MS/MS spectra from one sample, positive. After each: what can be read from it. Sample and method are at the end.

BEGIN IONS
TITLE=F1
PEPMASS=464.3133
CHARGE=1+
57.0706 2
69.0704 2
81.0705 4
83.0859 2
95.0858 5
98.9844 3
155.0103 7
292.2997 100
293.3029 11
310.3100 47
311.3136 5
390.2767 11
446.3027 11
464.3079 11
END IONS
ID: Fragments: 390.2767 C20H41NO4P+, 155.0103 C3H8O5P+, 95.0858 C7H11+, 81.0705 C6H9+. C23H47NO6P+; most likely C23H46NO6P as [M+H]+. No structure assigned. RT 33.7 min.

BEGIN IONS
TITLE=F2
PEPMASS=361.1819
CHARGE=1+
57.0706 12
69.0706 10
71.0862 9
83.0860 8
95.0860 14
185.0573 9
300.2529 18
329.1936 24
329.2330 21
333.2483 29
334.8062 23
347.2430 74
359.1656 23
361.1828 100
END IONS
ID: Low-mass fragments fit 95.0860 C7H11+, 83.0860 C6H11+, 71.0862 C5H11+, 69.0706 C5H9+. RT 33.8 min.

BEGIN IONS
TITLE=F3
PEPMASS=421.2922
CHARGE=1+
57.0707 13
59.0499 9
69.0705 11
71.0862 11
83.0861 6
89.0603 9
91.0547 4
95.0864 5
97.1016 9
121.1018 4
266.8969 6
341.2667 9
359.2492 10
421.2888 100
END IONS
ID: Low-mass fragments fit 97.1016 C7H13+, 89.0603 C4H9O2+, 83.0861 C6H11+, 71.0862 C5H11+, 69.0705 C5H9+. Possible markers: 89.0603 (polyethylene glycol unit). RT 33.7 min.

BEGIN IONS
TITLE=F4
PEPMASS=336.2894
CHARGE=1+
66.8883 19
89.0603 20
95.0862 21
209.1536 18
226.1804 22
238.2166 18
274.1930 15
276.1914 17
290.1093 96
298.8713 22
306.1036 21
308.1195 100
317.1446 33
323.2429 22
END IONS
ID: Best ion formula, uncertain: C21H38NO2+. This spectrum alone may not be enough to confirm it. Much of the strong signal is not assigned to this ion. RT 33.8 min.

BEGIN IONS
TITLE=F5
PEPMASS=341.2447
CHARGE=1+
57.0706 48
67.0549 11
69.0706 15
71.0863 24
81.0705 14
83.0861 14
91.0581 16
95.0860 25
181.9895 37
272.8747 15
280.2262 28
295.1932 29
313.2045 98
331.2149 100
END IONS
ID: Low-mass fragments fit 95.0860 C7H11+, 83.0861 C6H11+, 81.0705 C6H9+, 71.0863 C5H11+, 69.0706 C5H9+. RT 33.7 min.

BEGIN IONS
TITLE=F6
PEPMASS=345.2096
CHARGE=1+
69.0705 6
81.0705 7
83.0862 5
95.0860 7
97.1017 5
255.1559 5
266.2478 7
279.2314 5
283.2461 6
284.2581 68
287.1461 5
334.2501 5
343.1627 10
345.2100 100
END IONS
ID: Low-mass fragments fit 97.1017 C7H13+, 95.0860 C7H11+, 83.0862 C6H11+, 81.0705 C6H9+, 69.0705 C5H9+. RT 33.7 min.

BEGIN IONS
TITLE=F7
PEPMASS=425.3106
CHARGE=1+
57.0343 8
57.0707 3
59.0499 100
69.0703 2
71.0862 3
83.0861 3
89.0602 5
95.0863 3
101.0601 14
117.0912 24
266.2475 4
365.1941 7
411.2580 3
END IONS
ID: Peaks explained: 117.0912 C6H13O2+, 101.0601 C5H9O2+, 89.0602 C4H9O2+, 59.0499 C3H7O+, 57.0343 C3H5O+. Likely PPG (7), CC(O)COC(C)COC(C)COC(C)COC(C)COC(C)COC(C)CO (C21H44O8, [M+H]+). Class: Organooxygen compounds. Confidence 0.71. RT 33.7 min.
Ranked candidates for C21H44O8 [M+H]+: PPG (7), CC(O)COC(C)COC(C)COC(C)COC(C)COC(C)COC(C)CO 71% | none of these 29%

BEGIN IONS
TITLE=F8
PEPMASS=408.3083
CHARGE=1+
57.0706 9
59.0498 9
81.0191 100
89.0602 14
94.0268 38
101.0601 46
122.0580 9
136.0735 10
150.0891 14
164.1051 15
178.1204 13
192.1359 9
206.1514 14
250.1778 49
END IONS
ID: Low-mass fragments fit 101.0601 C5H9O2+, 89.0602 C4H9O2+, 59.0498 C3H7O+. RT 33.7 min.

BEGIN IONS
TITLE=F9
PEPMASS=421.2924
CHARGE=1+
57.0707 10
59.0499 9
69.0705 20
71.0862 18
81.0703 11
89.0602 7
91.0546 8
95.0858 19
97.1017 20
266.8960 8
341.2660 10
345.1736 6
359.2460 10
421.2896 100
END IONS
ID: Low-mass fragments fit 97.1017 C7H13+, 95.0858 C7H11+, 81.0703 C6H9+, 71.0862 C5H11+, 69.0705 C5H9+. RT 33.8 min.

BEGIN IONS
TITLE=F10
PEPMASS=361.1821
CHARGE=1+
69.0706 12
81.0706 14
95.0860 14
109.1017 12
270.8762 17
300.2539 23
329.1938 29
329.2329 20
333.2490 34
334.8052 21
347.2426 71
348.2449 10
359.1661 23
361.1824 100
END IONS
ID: Low-mass fragments fit 109.1017 C8H13+, 95.0860 C7H11+, 81.0706 C6H9+, 69.0706 C5H9+. RT 33.7 min.

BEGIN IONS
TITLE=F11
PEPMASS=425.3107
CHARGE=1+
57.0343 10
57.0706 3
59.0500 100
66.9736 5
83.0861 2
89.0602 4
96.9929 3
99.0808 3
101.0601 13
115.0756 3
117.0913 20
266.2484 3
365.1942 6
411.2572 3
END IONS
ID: Peaks explained: 117.0913 C6H13O2+, 101.0601 C5H9O2+, 59.0500 C3H7O+, 57.0343 C3H5O+. Likely PPG (7), CC(O)COC(C)COC(C)COC(C)COC(C)COC(C)COC(C)CO (C21H44O8, [M+H]+). Class: Organooxygen compounds. Confidence 0.71. RT 33.8 min.
Ranked candidates for C21H44O8 [M+H]+: PPG (7), CC(O)COC(C)COC(C)COC(C)COC(C)COC(C)COC(C)CO 71% | none of these 29%

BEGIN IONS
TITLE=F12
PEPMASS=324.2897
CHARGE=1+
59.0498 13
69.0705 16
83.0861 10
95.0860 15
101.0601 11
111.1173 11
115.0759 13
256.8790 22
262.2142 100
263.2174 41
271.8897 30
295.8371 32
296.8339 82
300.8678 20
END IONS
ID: Best ion formula, uncertain: C20H38NO2+. Much of the strong signal is not assigned to this ion. RT 33.7 min.

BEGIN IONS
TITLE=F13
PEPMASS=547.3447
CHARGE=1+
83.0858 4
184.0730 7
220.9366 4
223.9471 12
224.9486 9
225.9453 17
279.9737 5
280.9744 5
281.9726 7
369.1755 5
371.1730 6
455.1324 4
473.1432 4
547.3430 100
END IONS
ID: Low-mass fragments fit 83.0858 C6H11+. RT 33.6 min.

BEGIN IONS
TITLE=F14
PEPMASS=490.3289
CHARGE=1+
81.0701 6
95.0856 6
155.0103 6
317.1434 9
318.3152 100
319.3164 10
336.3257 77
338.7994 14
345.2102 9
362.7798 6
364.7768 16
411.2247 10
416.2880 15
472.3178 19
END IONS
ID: Best ion formula, uncertain: C25H49NO6P+. A better scan would help confirm this. RT 33.7 min.

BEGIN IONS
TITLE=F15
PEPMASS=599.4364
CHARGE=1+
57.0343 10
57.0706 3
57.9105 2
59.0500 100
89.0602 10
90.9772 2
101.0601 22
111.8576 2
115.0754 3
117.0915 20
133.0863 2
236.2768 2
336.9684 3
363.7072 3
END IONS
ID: Fragments: 117.0915 C6H13O2+, 101.0601 C5H9O2+, 59.0500 C3H7O+. Tentatively CC(O)COC(C)COC(C)COC(C)COC(C)COCC(C)OCC(C)OCC(C)OCC(C)OCC(C)O or a related isomer (C30H62O11, [M+H]+). Class: Organooxygen compounds. Confidence 0.52. RT 33.7 min.
Ranked candidates for C30H62O11 [M+H]+: PPG (10), CC(O)COC(C)COC(C)COC(C)COC(C)COC(C)COC(C)COC(C)COC(C)COC(C)CO 30% | CC(O)COC(C)COC(C)COC(C)COC(C)COCC(C)OCC(C)OCC(C)OCC(C)OCC(C)O 13% | none of these 57%

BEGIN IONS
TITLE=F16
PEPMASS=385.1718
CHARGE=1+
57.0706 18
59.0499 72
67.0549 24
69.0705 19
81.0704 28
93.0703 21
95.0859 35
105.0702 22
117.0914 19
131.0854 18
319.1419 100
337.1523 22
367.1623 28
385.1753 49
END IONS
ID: Precursor loses H2O to 367.1623. Low-mass fragments fit 105.0702 C8H9+, 95.0859 C7H11+, 93.0703 C7H9+, 81.0704 C6H9+, 67.0549 C5H7+. RT 33.7 min.

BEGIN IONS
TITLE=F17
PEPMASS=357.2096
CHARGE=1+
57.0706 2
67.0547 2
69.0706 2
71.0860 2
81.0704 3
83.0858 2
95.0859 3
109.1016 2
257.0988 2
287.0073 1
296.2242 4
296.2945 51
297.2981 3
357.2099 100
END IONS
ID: Low-mass fragments fit 95.0859 C7H11+, 81.0704 C6H9+. RT 33.7 min.

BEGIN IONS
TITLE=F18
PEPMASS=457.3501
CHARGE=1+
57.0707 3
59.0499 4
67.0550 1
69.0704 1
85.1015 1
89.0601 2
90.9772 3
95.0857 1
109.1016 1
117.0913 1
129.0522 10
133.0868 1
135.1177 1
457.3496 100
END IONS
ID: Best ion formula, uncertain: C24H50NaO6+. A better scan would help confirm this. Confidence 0.76. RT 33.6 min.

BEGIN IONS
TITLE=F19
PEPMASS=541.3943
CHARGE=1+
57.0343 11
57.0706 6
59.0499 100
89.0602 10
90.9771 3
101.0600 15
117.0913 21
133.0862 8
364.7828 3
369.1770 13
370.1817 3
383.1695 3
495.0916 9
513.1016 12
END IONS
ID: Assigned ions: 133.0862 C6H13O3+, 117.0913 C6H13O2+, 101.0600 C5H9O2+, 89.0602 C4H9O2+, 59.0499 C3H7O+, 57.0343 C3H5O+. [M+H]+ of C27H56O10; best candidate, uncertain: PPG (9), CC(O)COC(C)COC(C)COC(C)COC(C)COC(C)COC(C)COC(C)COC(C)CO. Class: Organooxygen compounds. Confidence 0.61. RT 33.7 min.
Ranked candidates for C27H56O10 [M+H]+: PPG (9), CC(O)COC(C)COC(C)COC(C)COC(C)COC(C)COC(C)COC(C)COC(C)CO 61% | none of these 39%

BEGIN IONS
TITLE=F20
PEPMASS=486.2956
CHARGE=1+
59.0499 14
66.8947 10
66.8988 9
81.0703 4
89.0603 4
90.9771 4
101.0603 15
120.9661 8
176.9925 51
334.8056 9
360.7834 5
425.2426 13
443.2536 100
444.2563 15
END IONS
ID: Assigned ions: 443.2536 C21H41NaO6P+, 176.9925 C3H7NaO5P+, 101.0603 C5H9O2+. Probably LPE O-18:2, C23H46NO6P, as [M+Na]+. Confidence 0.86. RT 33.6 min.

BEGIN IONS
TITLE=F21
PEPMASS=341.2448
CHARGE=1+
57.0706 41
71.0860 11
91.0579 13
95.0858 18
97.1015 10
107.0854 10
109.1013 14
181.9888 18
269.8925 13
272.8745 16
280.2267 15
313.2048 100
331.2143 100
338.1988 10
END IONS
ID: The ion is C21H34NaO2+. This ion alone may not settle the call. RT 33.6 min.

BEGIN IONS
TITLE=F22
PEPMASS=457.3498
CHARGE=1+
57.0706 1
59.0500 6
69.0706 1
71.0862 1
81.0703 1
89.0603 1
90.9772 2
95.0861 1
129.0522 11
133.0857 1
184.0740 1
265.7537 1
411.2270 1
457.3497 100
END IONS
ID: C24H50NaO6+; most likely C24H50O6 as [M+Na]+. No structure assigned. A better scan would help confirm this. Confidence 0.70. RT 33.7 min.

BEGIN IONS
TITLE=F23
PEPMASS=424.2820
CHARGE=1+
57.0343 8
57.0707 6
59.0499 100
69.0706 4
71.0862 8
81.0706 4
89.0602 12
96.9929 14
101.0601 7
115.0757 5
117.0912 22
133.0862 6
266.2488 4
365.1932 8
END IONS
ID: Low-mass fragments fit 133.0862 C6H13O3+, 117.0912 C6H13O2+, 101.0601 C5H9O2+, 89.0602 C4H9O2+, 71.0862 C5H11+. RT 33.8 min.

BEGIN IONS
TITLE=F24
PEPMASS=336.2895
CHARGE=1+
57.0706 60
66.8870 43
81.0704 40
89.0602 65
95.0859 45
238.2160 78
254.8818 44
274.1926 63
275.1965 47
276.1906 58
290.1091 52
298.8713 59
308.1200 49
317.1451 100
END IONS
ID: Low-mass fragments fit 95.0859 C7H11+, 89.0602 C4H9O2+, 81.0704 C6H9+. Possible markers: 89.0602 (polyethylene glycol unit). RT 33.7 min.

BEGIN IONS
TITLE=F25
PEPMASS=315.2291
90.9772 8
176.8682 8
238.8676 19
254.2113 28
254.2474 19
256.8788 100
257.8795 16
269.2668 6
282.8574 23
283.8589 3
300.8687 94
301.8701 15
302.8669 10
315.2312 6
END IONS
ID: The ion is C19H32NaO2+. This ion alone may not settle the call. Much of the strong signal is not assigned to this ion. RT 33.7 min.

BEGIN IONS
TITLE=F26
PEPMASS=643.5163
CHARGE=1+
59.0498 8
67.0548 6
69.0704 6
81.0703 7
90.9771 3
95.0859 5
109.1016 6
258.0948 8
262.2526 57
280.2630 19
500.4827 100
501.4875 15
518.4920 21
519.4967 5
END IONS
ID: Peaks explained: 500.4827 C34H62NO+, 109.1016 C8H13+, 81.0703 C6H9+, 69.0704 C5H9+, 67.0548 C5H7+, 59.0498 C3H7O+. Tentatively CCCCCCCCCC=CCCC=CC(O)C(COP(=O)(O)CCN)NC(=O)CCCCCCCCCCCCCCC or a related isomer (C36H71N2O5P, [M+H]+). RT 33.8 min.

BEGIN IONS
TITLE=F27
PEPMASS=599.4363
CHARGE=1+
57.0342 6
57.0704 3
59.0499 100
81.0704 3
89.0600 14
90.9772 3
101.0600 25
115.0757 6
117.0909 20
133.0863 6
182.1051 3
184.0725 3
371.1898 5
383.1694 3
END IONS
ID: Fragment formulas: 117.0909 C6H13O2+, 101.0600 C5H9O2+, 89.0600 C4H9O2+, 59.0499 C3H7O+. Tentatively CC(O)COC(C)COC(C)COC(C)COC(C)COCC(C)OCC(C)OCC(C)OCC(C)OCC(C)O or a related isomer (C30H62O11, [M+H]+). Class: Organooxygen compounds. Confidence 0.52. RT 33.6 min.
Ranked candidates for C30H62O11 [M+H]+: PPG (10), CC(O)COC(C)COC(C)COC(C)COC(C)COC(C)COC(C)COC(C)COC(C)COC(C)CO 30% | CC(O)COC(C)COC(C)COC(C)COC(C)COCC(C)OCC(C)OCC(C)OCC(C)OCC(C)O 13% | none of these 57%

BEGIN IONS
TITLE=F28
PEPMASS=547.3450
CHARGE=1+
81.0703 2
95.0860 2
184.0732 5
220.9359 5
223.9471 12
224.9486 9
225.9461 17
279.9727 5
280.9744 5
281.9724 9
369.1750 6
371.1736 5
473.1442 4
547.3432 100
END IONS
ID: Low-mass fragments fit 95.0860 C7H11+, 81.0703 C6H9+. RT 33.7 min.

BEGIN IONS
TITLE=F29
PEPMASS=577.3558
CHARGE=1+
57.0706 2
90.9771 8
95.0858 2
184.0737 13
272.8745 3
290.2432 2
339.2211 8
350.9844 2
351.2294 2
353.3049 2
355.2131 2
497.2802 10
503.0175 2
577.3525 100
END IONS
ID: Low-mass fragments fit 95.0858 C7H11+, 57.0706 C4H9+. RT 33.7 min.

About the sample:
Organism: Bathymodiolus childressi
Mass spectrometer: Q Exactive
Preparation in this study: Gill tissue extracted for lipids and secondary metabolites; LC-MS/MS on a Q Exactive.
Material: gill tissue
Data set: Bathymodiolus comp
Accession: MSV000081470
